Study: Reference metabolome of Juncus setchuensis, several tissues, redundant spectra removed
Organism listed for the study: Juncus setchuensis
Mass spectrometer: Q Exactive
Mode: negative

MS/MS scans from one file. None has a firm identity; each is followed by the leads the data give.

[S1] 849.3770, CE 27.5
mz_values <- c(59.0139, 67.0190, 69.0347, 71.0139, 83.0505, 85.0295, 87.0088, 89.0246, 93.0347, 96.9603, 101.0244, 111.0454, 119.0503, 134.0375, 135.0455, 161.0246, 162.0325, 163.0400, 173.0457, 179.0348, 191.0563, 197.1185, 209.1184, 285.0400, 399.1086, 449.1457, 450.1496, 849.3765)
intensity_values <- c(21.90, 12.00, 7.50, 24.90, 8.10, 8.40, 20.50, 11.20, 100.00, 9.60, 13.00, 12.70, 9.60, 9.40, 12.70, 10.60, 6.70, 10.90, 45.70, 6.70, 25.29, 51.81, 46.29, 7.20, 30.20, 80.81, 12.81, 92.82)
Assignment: Tentative composition C39H61O20-. (p = 0.81).
Peaks: 59.0139: C2H3O2-; 67.0190: C4H3O-; 69.0347: C4H5O-; 71.0139: C3H3O2-; 83.0505: C5H7O-; 85.0295: C4H5O2-; 87.0088: C3H3O3-; 89.0246: C3H5O3-; 93.0347: C6H5O-; 101.0244: C4H5O3-; 111.0454: C6H7O2-; 119.0503: C8H7O-; 135.0455: C8H7O2-; 161.0246: C9H5O3-; 163.0400: C9H7O3-; 173.0457: C7H9O5-; 179.0348: C9H7O4-; 191.0563: C7H11O6-; 197.1185: C11H17O3-; 209.1184: C12H17O3-; 399.1086: C21H19O8-; 449.1457: C22H25O10-; 849.3765: C39H61O20- precursor

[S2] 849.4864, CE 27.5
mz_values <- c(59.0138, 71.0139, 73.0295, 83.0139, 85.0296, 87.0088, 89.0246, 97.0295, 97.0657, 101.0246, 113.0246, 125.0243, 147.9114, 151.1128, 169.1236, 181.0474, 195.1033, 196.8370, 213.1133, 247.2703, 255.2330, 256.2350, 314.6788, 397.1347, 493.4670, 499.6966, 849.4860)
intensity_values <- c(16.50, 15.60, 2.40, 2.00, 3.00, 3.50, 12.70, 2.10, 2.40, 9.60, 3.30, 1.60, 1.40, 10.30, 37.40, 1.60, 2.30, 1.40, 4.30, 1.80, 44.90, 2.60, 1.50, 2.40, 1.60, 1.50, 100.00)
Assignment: Ion C42H73O17-, likely [M-H]- of C42H74O17; structure open. (p = 0.83).
Peaks: 59.0138: C2H3O2-; 71.0139: C3H3O2-; 73.0295: C3H5O2-; 83.0139: C4H3O2-; 85.0296: C4H5O2-; 87.0088: C3H3O3-; 89.0246: C3H5O3-; 97.0295: C5H5O2-; 97.0657: C6H9O-; 101.0246: C4H5O3-; 113.0246: C5H5O3-; 151.1128: C10H15O-; 169.1236: C10H17O2-; 195.1033: C11H15O3-; 213.1133: C11H17O4-; 255.2330: C16H31O2-; 849.4860: C42H73O17- precursor

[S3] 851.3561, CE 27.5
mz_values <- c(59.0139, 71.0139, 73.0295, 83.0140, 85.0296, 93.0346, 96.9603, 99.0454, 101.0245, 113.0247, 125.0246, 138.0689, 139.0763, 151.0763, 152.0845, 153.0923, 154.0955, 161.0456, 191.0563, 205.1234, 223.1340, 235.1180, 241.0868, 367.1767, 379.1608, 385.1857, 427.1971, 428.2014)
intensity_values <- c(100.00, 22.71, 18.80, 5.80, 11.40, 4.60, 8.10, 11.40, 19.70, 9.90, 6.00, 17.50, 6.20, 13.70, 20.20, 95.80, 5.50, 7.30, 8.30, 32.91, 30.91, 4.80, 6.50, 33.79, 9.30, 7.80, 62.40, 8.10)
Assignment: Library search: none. No confident formula. By mass alone: 125.0246 C6H5O3-, 113.0247 C5H5O3-, 101.0245 C4H5O3-, 99.0454 C5H7O2-, 85.0296 C4H5O2-, 83.0140 C4H3O2-, 73.0295 C3H5O2-, 71.0139 C3H3O2-, 59.0139 C2H3O2-.
